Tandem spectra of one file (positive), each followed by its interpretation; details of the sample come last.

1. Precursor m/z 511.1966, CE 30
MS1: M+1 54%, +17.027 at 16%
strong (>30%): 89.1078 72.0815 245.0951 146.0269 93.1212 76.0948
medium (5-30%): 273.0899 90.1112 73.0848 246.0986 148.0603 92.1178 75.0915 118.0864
Fragments with one fitting formula: 118.0864 C5H12NO2+, 89.1078 C4H13N2+, 75.0915 C3H11N2+, 72.0815 C4H10N+. RT 567 s.

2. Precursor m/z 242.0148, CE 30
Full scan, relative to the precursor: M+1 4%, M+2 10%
strong (>30%): 178.0972 120.0115 [C3H6NO2S+] 160.0425 [C6H10NO2S+ loss of H2O3S] 152.9673 [C3H5O3S2+ loss of C3H7NO2] 225.1594 242.0146 [C6H12NO5S2+ precursor] 78.9677 [CH3S2+] 151.9833 [C3H6NO2S2+ loss of C3H6O3]
medium (5-30%): 196.0094 [C5H10NO3S2+ loss of CH2O2] 224.9882 [C6H9O5S2+ loss of NH3] 74.0065 [C2H4NS+] 124.9726 [C2H5O2S2+] 56.0503 [C3H6N+] 134.9568 [C3H3O2S2+]
C6H12NO5S2+; most likely C6H11NO5S2 as [M+H]+. No structure assigned. RT 568 s.
Candidates for C6H11NO5S2 [M+H]+, with the chance of each: 3-Mercaptolactate-cysteine disulfide, NC(CSSCC(O)C(=O)O)C(=O)O, p=32%; something else, p=68%

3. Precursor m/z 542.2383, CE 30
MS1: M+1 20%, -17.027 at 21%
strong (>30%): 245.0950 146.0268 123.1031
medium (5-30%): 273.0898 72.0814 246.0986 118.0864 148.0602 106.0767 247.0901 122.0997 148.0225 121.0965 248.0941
Fragments with one fitting formula: 118.0864 C5H12NO2+, 72.0814 C4H10N+. RT 570 s.

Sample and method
Species: Mus musculus gut microbiota
Acquired on: Thermo Q Exactive Orbitrap
Sample metadata: material: culture medium of fecal microbiota; dose: 4 g/L; treatment: 13C-inulin; time: 24 h; method: HILIC positive mode; matrix: Media
Dataset: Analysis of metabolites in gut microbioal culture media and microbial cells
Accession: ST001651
